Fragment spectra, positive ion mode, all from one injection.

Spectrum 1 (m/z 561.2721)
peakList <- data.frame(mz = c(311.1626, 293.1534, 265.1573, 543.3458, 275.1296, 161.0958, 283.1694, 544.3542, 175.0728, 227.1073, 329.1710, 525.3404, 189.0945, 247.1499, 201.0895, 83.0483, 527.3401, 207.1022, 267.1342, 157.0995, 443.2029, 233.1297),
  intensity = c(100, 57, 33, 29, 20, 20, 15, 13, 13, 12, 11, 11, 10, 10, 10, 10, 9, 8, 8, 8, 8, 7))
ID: Ion formula probably C30H41O10+. This scan alone may not settle the call. Confidence 0.86. Retention 4.3 min.
Peak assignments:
  83.0483 = C5H7O+
  161.0958 = C11H13O+
  207.1022 = C12H15O3+
  227.1073 = C15H15O2+
  265.1573 = C19H21O+
  283.1694 = C19H23O2+
  293.1534 = C20H21O2+
  311.1626 = C20H23O3+

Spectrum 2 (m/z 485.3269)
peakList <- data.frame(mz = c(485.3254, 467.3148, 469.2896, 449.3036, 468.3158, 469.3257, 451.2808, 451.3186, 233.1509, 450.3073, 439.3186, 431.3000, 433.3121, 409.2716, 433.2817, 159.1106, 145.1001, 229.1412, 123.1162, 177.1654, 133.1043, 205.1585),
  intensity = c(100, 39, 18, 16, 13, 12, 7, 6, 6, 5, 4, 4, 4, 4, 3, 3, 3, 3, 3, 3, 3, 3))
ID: Ion formula probably C30H45O5+. Retention 4.3 min.

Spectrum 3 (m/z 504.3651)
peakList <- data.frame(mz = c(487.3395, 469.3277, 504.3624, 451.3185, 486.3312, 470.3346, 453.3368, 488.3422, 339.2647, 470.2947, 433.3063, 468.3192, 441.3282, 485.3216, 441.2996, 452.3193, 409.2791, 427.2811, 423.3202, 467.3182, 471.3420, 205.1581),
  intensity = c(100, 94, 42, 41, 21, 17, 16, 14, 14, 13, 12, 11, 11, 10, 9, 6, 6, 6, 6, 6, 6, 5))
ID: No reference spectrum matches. Candidate ion formulas, none certain: C25H50N3O7+, score 0.60. If C25H50N3O7+: fragment formulas: 487.3395 C25H47N2O7+, 469.3277 C25H45N2O6+, 451.3185 C25H43N2O5+, 433.3063 C25H41N2O4+, 427.2811 C22H39N2O6+, 423.3202 C24H43N2O4+, 339.2647 C19H35N2O3+, 205.1581 C14H21O+. Neutral losses: H2O + NH3 to 469.3277. Retention 4.3 min.

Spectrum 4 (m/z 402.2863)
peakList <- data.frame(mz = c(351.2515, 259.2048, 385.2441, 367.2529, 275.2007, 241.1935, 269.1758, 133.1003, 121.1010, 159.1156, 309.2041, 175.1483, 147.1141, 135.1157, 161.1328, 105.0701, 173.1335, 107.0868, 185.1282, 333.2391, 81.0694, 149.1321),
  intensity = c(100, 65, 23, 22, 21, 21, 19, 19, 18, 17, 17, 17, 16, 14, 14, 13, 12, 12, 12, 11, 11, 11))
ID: Likely formula C21H36O6 ([M+NH4]+, ion C21H40NO6+). Retention 4.3 min.

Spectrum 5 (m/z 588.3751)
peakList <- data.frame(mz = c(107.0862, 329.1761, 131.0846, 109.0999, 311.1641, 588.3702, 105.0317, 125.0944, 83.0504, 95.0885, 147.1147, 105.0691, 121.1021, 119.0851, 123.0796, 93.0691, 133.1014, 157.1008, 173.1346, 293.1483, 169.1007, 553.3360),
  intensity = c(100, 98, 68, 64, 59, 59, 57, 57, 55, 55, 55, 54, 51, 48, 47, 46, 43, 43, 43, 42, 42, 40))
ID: Ion formula probably C30H54NO10+. Another ion of the same compound would help confirm this. Confidence 0.71. Retention 4.4 min.
Peak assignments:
  93.0691 = C7H9+
  105.0691 = C8H9+
  107.0862 = C8H11+
  119.0851 = C9H11+
  123.0796 = C8H11O+
  131.0846 = C10H11+
  157.1008 = C12H13+
  169.1007 = C13H13+
  311.1641 = C20H23O3+
  553.3360 = C30H49O9+ (H2O + NH3 lost)
  588.3702 = C30H54NO10+ (precursor)

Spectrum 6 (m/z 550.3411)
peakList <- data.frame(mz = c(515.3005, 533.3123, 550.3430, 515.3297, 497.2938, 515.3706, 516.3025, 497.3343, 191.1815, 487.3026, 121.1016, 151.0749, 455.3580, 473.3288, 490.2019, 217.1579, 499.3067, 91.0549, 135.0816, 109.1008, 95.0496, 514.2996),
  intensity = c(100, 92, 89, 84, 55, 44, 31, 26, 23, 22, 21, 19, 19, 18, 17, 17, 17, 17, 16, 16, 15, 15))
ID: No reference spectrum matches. Candidate ion formulas, none certain: C30H49ClN3O4+, score 0.08. Neutral losses: NH3 to 533.3123, H2O + NH3 to 515.3005. Fragments with one fitting formula: 109.1008 C8H13+, 95.0496 C6H7O+, 91.0549 C7H7+. Possible markers: 91.0549 (benzyl or tropylium). Retention 4.4 min.

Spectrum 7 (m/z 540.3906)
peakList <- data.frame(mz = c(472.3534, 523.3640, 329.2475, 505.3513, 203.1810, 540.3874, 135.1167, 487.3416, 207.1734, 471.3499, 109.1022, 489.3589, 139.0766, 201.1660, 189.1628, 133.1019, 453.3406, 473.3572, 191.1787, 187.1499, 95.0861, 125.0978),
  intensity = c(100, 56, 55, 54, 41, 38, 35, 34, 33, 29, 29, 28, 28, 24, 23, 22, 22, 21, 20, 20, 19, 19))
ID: Likely formula C30H50O7 ([M+NH4]+, ion C30H54NO7+). Retention 4.4 min.

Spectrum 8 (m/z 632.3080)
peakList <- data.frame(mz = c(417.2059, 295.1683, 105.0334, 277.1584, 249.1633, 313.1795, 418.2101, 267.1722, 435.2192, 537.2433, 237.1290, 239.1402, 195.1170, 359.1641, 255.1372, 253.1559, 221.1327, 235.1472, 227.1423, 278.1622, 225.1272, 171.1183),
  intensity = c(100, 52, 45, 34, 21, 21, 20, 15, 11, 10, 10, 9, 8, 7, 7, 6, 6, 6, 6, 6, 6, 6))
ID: Likely formula C33H42O11 ([M+NH4]+, ion C33H46NO11+). Confidence 0.98. Retention 4.4 min.
Peak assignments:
  105.0334 = C7H5O+
  195.1170 = C15H15+
  221.1327 = C17H17+
  225.1272 = C16H17O+
  227.1423 = C16H19O+
  235.1472 = C18H19+
  249.1633 = C19H21+
  255.1372 = C17H19O2+
  277.1584 = C20H21O+
  295.1683 = C20H23O2+
  313.1795 = C20H25O3+

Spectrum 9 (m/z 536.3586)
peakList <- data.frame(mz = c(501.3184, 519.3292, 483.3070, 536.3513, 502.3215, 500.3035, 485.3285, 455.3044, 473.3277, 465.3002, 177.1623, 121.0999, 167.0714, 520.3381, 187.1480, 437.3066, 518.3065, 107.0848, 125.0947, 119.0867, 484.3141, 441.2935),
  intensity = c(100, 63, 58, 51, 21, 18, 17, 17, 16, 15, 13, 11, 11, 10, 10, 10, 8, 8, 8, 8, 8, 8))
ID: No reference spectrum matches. No confident formula. Neutral losses: NH3 to 519.3292, H2O + NH3 to 501.3184. Fragments with one fitting formula: 107.0848 C8H11+. Retention 4.4 min.

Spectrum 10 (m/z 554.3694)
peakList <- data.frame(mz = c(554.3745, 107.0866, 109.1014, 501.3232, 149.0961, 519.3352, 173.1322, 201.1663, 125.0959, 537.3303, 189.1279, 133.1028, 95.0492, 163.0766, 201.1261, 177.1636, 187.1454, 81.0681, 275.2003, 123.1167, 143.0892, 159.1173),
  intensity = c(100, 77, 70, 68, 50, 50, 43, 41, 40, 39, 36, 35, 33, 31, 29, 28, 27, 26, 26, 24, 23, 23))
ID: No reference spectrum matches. No confident formula. Fragments with one fitting formula: 173.1322 C13H17+, 159.1173 C12H15+, 109.1014 C8H13+. Retention 4.4 min.

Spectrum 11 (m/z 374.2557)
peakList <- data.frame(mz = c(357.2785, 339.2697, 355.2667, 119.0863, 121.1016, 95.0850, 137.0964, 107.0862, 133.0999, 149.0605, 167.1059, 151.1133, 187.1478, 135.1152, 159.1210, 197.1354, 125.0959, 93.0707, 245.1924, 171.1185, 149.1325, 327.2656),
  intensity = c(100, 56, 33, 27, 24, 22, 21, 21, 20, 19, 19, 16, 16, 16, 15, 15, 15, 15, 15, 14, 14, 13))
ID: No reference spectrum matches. No confident formula. Fragments with one fitting formula: 137.0964 C9H13O+, 119.0863 C9H11+, 107.0862 C8H11+, 95.0850 C7H11+, 93.0707 C7H9+. Retention 4.5 min.

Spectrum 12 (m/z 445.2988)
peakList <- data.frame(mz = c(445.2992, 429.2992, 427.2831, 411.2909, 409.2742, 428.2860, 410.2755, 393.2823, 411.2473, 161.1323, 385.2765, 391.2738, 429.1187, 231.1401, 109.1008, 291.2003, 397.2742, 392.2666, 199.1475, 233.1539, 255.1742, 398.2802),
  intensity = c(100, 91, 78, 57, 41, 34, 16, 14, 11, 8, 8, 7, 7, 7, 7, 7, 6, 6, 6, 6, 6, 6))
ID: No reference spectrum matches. No confident formula. Neutral losses: 2 H2O to 409.2742. Fragments with one fitting formula: 109.1008 C8H13+. Retention 4.5 min.

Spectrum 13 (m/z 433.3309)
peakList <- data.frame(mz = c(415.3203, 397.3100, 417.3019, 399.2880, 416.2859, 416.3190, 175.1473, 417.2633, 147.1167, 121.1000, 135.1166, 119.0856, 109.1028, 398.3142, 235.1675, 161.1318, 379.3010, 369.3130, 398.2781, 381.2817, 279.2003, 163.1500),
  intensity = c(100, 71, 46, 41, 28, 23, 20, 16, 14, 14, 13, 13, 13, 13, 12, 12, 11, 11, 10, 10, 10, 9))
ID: Ion formula probably C27H45O4+. Another ion of the same compound would help confirm this. Confidence 0.61. Retention 4.5 min.
Peak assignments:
  119.0856 = C9H11+
  147.1167 = C11H15+
  369.3130 = C26H41O+ (CH2O2 + H2O lost)
  379.3010 = C27H39O+ (3 H2O lost)
  397.3100 = C27H41O2+ (2 H2O lost)
  399.2880 = C26H39O3+ (CH6O lost)
  415.3203 = C27H43O3+ (H2O lost)
  417.3019 = C26H41O4+ (CH4 lost)

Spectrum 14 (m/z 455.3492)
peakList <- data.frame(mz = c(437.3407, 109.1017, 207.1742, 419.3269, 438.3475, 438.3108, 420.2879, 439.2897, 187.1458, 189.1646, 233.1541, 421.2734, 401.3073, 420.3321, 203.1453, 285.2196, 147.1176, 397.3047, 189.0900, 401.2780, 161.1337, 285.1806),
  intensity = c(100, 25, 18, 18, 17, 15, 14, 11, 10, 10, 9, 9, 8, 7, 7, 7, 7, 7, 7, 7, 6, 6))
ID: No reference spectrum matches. No confident formula. Neutral losses: 2 H2O to 419.3269. Fragments with one fitting formula: 147.1176 C11H15+, 109.1017 C8H13+. Retention 4.5 min.

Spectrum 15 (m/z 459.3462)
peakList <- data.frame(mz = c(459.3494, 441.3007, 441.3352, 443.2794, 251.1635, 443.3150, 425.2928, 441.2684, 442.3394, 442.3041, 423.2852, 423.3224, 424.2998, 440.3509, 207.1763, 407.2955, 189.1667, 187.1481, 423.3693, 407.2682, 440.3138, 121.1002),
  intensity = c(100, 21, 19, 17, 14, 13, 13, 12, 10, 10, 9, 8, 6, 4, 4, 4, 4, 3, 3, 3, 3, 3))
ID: Ion formula probably C29H47O4+. This scan alone may not settle the call. Retention 4.5 min.

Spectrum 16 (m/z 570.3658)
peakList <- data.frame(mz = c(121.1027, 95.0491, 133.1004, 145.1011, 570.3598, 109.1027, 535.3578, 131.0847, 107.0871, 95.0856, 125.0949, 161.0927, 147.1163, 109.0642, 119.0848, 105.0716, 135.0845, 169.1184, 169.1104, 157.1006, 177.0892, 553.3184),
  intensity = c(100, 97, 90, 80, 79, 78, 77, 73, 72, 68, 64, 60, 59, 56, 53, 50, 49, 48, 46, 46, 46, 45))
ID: Ion formula probably C30H52NO9+. Retention 4.6 min.

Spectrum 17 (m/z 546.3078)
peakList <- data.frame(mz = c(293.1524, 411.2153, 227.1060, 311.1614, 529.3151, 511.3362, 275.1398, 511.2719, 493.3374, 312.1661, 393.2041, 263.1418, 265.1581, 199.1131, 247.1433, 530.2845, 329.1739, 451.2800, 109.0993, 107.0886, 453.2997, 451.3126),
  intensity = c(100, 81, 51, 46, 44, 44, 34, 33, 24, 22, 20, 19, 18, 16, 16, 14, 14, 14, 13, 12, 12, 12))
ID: Ion formula probably C30H44NO8+. Confidence 0.81. Retention 4.6 min.
Peak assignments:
  227.1060 = C15H15O2+
  263.1418 = C19H19O+
  265.1581 = C19H21O+
  293.1524 = C20H21O2+
  329.1739 = C20H25O4+
  411.2153 = C25H31O5+
  453.2997 = C29H41O4+ (CH3NO4 lost)
  511.2719 = C30H39O7+ (H2O + NH3 lost)
  530.2845 = C30H42O8+•

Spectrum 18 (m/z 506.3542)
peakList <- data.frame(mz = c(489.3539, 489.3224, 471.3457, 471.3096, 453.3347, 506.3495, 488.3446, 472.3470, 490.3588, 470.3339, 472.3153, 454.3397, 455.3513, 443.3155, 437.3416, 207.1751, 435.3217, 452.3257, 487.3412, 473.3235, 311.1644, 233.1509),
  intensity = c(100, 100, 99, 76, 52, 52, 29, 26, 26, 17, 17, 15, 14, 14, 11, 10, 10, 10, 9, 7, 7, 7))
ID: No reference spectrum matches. No confident formula. Retention 4.6 min.

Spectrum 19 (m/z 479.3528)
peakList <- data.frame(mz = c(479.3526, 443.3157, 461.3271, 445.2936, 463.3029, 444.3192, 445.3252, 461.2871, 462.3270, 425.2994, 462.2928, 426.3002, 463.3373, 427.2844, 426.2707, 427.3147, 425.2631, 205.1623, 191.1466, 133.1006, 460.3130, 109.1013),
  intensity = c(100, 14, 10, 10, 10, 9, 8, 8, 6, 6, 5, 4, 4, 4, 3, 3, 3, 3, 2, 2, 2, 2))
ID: Ion formula probably C30H48NaO3+. Another ion of the same compound would help confirm this. Retention 4.6 min.

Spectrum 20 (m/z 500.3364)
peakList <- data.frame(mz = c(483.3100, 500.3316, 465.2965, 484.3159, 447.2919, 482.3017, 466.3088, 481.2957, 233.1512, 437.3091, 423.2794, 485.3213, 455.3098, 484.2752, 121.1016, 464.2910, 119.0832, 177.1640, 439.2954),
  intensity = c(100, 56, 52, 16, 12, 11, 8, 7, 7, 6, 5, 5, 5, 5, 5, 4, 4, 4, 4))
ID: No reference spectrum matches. Candidate ion formulas, none certain: C28H47NNaO5+, score 0.09. Neutral losses: H2O + NH3 to 465.2965. Retention 4.6 min.

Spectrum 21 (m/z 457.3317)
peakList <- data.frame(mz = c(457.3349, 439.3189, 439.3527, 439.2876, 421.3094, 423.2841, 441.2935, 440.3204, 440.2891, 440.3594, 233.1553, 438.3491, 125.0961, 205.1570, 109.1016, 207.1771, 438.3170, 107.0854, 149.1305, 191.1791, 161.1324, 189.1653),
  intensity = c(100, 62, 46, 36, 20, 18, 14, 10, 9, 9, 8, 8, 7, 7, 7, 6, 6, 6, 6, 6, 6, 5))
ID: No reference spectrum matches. No confident formula. Neutral losses: H2O to 439.3189, 2 H2O to 421.3094. Fragments with one fitting formula: 109.1016 C8H13+, 107.0854 C8H11+. Retention 4.6 min.

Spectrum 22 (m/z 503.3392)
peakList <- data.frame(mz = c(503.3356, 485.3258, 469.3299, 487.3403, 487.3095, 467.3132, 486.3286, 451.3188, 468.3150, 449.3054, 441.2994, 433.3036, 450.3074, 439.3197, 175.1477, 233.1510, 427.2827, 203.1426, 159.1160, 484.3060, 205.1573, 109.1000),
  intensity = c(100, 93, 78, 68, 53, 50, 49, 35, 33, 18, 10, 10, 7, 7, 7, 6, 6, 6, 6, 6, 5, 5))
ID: Ion formula probably C30H47O6+. Retention 4.7 min.

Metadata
Source given for the study: eudicotyledons
Acquired on: Maxis II q-TOF
Preparation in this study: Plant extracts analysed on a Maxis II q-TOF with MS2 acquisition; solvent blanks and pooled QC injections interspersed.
Project: Various plant parts
Tags: Euphorbia, LC-MS
